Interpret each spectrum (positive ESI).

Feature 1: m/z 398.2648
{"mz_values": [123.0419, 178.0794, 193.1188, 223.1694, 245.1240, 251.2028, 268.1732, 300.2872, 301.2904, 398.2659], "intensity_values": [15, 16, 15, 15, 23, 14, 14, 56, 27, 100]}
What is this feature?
Ion formula probably C18H41NO6P+. A better scan would help confirm this. RT = 5.2 min

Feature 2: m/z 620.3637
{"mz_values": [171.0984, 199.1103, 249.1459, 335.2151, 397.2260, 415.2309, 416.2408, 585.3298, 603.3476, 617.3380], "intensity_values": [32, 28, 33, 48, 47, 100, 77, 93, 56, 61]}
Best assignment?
The ion is C30H54NO12+. A better scan would help confirm this. RT = 5.3 min

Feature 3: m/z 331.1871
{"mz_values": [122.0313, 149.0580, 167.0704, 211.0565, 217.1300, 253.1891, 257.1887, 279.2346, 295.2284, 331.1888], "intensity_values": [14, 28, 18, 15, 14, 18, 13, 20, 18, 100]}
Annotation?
Ion formula probably C20H27O4+. A better scan would help confirm this. Some main peaks are unassigned, so the spectrum may be mixed. RT = 5.2 min

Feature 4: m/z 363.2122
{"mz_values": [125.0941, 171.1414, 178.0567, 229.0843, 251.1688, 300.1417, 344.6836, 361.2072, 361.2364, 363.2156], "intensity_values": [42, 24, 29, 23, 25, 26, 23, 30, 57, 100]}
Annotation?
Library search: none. No formula scored well. RT = 5.1 min

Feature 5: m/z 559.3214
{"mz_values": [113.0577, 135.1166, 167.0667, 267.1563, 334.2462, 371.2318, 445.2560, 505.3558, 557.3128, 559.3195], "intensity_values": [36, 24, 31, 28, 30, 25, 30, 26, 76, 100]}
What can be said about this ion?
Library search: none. No formula scored well. Low-mass fragments fit 135.1166 C10H15+. RT = 5.1 min

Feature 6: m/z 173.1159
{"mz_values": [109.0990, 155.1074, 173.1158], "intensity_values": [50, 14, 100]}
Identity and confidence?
Ion formula probably C9H17O3+. A better scan would help confirm this. RT = 5.4 min

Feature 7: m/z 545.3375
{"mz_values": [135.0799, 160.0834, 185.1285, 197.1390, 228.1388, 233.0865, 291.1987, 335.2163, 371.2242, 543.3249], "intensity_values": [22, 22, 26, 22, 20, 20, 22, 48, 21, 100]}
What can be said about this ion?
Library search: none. No formula scored well. RT = 5.4 min

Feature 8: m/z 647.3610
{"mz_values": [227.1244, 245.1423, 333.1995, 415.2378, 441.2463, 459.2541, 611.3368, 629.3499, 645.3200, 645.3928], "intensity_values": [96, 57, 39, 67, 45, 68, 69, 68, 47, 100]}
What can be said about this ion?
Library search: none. No formula scored well. Neutral losses: H2O to 629.3499, 2 H2O to 611.3368. RT = 5.1 min

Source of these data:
MS platform: maXis
Sample metadata: run type: blank
Dataset: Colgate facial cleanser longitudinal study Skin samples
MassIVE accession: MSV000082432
